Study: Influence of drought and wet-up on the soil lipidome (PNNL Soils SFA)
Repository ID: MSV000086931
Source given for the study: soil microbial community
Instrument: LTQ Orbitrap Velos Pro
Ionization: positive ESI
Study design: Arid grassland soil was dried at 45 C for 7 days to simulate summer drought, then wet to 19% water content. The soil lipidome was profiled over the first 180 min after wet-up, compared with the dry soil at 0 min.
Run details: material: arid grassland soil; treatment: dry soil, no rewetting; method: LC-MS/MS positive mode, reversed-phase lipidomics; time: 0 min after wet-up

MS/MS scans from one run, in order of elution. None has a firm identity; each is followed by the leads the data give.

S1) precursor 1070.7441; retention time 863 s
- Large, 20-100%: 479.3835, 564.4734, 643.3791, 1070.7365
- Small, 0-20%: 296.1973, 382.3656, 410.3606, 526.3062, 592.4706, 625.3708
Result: Formula: undetermined. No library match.

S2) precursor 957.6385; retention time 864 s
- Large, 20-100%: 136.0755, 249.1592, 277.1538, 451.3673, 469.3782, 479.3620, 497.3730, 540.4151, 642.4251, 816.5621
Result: Fragments with one fitting formula: 136.0755 C8H10NO+. Possible markers: 136.0755 (tyrosine immonium). Formula: undetermined. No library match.

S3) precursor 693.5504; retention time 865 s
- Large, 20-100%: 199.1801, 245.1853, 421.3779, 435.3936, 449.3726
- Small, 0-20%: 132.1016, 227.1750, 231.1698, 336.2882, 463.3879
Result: Fragments with one fitting formula: 132.1016 C6H14NO2+. Tentative formulas, best first: C37H78N2O7P+ 0.22. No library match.

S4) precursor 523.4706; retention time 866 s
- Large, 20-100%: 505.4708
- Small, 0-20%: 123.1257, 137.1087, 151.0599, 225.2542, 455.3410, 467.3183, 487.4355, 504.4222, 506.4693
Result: Composition C33H63O4+; not identified further. A better scan would help confirm this.

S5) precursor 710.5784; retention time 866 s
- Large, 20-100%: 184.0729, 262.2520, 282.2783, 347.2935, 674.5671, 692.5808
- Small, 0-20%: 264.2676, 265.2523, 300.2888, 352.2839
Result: Formula: undetermined. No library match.

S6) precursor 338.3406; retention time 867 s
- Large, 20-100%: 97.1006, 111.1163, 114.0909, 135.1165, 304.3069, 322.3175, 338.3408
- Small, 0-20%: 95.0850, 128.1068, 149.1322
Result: Composition C22H44NO+; not identified further.

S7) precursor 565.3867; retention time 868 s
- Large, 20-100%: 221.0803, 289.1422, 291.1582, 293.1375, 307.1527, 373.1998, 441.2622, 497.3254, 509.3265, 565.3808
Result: C36H53O5+; most likely C36H52O5 as [M+H]+. No structure assigned. Likely class: Prenol lipids.
Annotated peaks: 221.0803 C12H13O4+; 289.1422 C17H21O4+; 291.1582 C17H23O4+; 293.1375 C16H21O5+; 307.1527 C17H23O5+; 373.1998 C22H29O5+; 441.2622 C27H37O5+; 497.3254 C31H45O5+; 509.3265 C32H45O5+; 565.3808 C36H53O5+ precursor
Chance of each structure for C36H52O5 [M+H]+: 0.11 CCC(C)C(=O)C12C(=O)C3=C(OC(C)(C)C4OC34)C(CC=C(C)C)(CC(CC=C(C)C)C1(C)CCC=C(C)C)C2=O (in silico); 0.03 C=C(C)C=CCC1(C)C(CC=C(C)C)CC2(CC=C(C)C)C(=O)C3=C(OC(C(C)(C)O)C3)C1(C(=O)C(C)CC)C2=O (in silico); 0.86 not listed

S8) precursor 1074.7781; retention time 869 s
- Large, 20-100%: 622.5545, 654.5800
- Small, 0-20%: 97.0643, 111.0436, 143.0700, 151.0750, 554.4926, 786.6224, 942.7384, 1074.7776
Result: Fragments with one fitting formula: 143.0700 C7H11O3+, 111.0436 C6H7O2+. Formula: undetermined. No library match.

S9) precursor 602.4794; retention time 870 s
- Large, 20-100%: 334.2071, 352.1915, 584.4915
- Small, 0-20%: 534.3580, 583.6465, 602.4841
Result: Best ion formula, uncertain: C34H68NO5S+. A better scan would help confirm this. Some main peaks are unassigned, so the spectrum may be mixed.

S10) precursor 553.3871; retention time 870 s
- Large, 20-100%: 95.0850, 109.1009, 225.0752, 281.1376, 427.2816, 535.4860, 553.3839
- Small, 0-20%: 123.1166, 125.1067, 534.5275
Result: C35H53O5+; most likely C35H52O5 as [M+H]+. No structure assigned.
Annotated peaks: 95.0850 C7H11+; 109.1009 C8H13+; 123.1166 C9H15+; 225.0752 C11H13O5+; 281.1376 C15H21O5+; 427.2816 C27H39O4+; 553.3839 C35H53O5+ precursor

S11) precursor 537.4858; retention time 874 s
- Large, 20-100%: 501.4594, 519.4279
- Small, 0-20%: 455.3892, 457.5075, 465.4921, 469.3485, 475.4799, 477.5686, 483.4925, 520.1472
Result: Composition C34H65O4+; not identified further. A better scan would help confirm this. Some main peaks are unassigned, so the spectrum may be mixed.

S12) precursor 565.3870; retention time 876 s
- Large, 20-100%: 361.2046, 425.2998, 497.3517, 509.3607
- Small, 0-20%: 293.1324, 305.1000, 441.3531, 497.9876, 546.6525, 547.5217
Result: Best ion formula, uncertain: C36H53O5+. A better scan would help confirm this. Some main peaks are unassigned, so the spectrum may be mixed.

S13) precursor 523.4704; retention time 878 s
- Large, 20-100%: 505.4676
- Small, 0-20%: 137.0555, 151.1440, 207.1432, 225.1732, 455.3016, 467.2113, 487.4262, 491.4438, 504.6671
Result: Composition C33H63O4+; not identified further. A better scan would help confirm this.

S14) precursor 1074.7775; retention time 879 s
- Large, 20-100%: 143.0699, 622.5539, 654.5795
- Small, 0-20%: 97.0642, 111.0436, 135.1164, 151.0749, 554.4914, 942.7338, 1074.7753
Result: Fragments with one fitting formula: 143.0699 C7H11O3+, 111.0436 C6H7O2+. Formula: undetermined. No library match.

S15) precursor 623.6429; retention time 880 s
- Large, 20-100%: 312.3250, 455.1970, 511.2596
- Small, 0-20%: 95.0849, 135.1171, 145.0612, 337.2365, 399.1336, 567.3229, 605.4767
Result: Best ion formula, uncertain: C40H83N2O2+. A better scan would help confirm this. Some main peaks are unassigned, so the spectrum may be mixed.

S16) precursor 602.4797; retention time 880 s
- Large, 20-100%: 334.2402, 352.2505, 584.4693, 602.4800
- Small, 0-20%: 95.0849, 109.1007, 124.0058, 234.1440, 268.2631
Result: Best ion formula, uncertain: C34H68NO5S+. A better scan would help confirm this.
Annotated peaks: 124.0058 C2H6NO3S+; 334.2402 C17H36NO3S+; 352.2505 C17H38NO4S+; 584.4693 C34H66NO4S+; 602.4800 C34H68NO5S+ precursor

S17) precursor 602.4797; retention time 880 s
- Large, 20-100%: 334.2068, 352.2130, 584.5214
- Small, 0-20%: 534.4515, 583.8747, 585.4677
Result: Best ion formula, uncertain: C34H68NO5S+. A better scan would help confirm this.

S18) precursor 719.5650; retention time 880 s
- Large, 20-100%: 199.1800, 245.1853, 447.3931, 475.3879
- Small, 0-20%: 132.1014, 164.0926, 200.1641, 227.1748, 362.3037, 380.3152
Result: Fragments with one fitting formula: 164.0926 C7H10N5+, 132.1014 C6H14NO2+. Tentative formulas, best first: C41H75N4O6+ 0.12; C39H80N2O7P+ 0.10. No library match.

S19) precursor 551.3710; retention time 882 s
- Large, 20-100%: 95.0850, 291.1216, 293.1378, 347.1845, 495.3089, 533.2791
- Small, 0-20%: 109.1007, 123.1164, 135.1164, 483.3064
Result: Precursor loses C4H8 to 495.3089. Fragments with one fitting formula: 135.1164 C10H15+, 123.1164 C9H15+, 109.1007 C8H13+, 95.0850 C7H11+. Formula: undetermined. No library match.

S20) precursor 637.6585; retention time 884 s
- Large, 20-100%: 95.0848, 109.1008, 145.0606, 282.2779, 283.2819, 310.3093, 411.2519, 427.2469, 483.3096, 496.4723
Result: Fragments with one fitting formula: 145.0606 C5H9N2O3+, 109.1008 C8H13+, 95.0848 C7H11+. Formula: undetermined. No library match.

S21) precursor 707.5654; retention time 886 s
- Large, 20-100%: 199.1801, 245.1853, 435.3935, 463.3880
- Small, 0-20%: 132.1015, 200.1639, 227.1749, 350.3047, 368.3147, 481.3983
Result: Fragments with one fitting formula: 132.1015 C6H14NO2+. Tentative formulas, best first: C38H80N2O7P+ 0.10. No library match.

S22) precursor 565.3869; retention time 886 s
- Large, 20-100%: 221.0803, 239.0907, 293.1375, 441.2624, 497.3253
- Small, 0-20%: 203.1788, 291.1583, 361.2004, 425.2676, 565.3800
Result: C36H53O5+; most likely C36H52O5 as [M+H]+. No structure assigned.
Annotated peaks: 203.1788 C15H23+; 221.0803 C12H13O4+; 239.0907 C12H15O5+; 291.1583 C17H23O4+; 293.1375 C16H21O5+; 361.2004 C21H29O5+; 425.2676 C27H37O4+; 441.2624 C27H37O5+; 497.3253 C31H45O5+
Chance of each structure for C36H52O5 [M+H]+: 0.14 CCC(C)C(=O)C12C(=O)C3=C(OC(C)(C)C4OC34)C(CC=C(C)C)(CC(CC=C(C)C)C1(C)CCC=C(C)C)C2=O (in silico); 0.86 not listed

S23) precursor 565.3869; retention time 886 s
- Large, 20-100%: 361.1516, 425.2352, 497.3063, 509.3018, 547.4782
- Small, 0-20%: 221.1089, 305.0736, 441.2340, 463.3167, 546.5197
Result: Best ion formula, uncertain: C36H53O5+. A better scan would help confirm this. Some main peaks are unassigned, so the spectrum may be mixed.

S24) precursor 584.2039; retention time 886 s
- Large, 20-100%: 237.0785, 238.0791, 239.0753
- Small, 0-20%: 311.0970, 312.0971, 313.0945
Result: Tentative formulas, best first: C29H34N3O8S+ 0.16. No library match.

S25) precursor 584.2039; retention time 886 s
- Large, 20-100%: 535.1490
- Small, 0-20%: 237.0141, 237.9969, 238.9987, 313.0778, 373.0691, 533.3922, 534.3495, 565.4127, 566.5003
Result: Tentative formulas, best first: C29H34N3O8S+ 0.12. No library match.

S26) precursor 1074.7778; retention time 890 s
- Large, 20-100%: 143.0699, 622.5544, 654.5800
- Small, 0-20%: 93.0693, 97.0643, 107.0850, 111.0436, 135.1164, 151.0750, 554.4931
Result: Fragments with one fitting formula: 143.0699 C7H11O3+, 111.0436 C6H7O2+. Formula: undetermined. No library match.

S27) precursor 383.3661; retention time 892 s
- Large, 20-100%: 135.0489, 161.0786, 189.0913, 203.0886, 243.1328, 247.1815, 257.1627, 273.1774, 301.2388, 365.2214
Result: Composition C28H47+; not identified further. A better scan would help confirm this. Some main peaks are unassigned, so the spectrum may be mixed.

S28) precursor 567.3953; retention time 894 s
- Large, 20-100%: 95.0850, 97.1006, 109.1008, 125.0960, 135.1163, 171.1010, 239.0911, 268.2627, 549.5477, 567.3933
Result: Fragments with one fitting formula: 171.1010 C9H15O3+, 135.1163 C10H15+, 125.0960 C8H13O+, 109.1008 C8H13+, 97.1006 C7H13+, 95.0850 C7H11+. Formula: undetermined. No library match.

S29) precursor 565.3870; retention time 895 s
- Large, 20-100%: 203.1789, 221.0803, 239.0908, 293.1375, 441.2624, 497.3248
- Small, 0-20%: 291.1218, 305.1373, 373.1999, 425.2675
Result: C36H53O5+; most likely C36H52O5 as [M+H]+. No structure assigned.
Annotated peaks: 203.1789 C15H23+; 221.0803 C12H13O4+; 239.0908 C12H15O5+; 291.1218 C16H19O5+; 293.1375 C16H21O5+; 305.1373 C17H21O5+; 373.1999 C22H29O5+; 425.2675 C27H37O4+; 441.2624 C27H37O5+; 497.3248 C31H45O5+
Chance of each structure for C36H52O5 [M+H]+: 0.14 CCC(C)C(=O)C12C(=O)C3=C(OC(C)(C)C4OC34)C(CC=C(C)C)(CC(CC=C(C)C)C1(C)CCC=C(C)C)C2=O (in silico); 0.86 not listed

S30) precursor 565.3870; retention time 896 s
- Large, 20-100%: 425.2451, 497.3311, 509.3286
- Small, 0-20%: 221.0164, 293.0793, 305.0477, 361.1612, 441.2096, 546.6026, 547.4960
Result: Best ion formula, uncertain: C36H53O5+. A better scan would help confirm this. Some main peaks are unassigned, so the spectrum may be mixed.

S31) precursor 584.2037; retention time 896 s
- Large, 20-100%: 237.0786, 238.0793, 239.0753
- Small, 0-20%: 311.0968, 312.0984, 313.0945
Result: Tentative formulas, best first: C29H34N3O8S+ 0.15. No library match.

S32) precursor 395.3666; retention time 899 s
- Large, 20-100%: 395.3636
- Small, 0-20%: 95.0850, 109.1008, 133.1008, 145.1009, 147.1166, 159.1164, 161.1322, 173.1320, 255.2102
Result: Tentative formulas, best first: C29H47+ 0.87. Assuming C29H47+: fragments: 255.2102 C19H27+, 173.1320 C13H17+, 161.1322 C12H17+, 159.1164 C12H15+, 147.1166 C11H15+, 145.1009 C11H13+, 133.1008 C10H13+, 109.1008 C8H13+, 95.0850 C7H11+. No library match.

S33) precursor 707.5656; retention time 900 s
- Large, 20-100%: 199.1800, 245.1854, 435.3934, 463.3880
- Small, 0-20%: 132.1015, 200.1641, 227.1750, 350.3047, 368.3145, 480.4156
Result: Fragments with one fitting formula: 132.1015 C6H14NO2+. Tentative formulas, best first: C38H80N2O7P+ 0.18. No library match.

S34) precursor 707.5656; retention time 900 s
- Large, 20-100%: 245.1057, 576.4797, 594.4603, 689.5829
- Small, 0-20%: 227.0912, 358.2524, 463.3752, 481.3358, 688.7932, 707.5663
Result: Tentative formulas, best first: C38H80N2O7P+ 0.16. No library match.
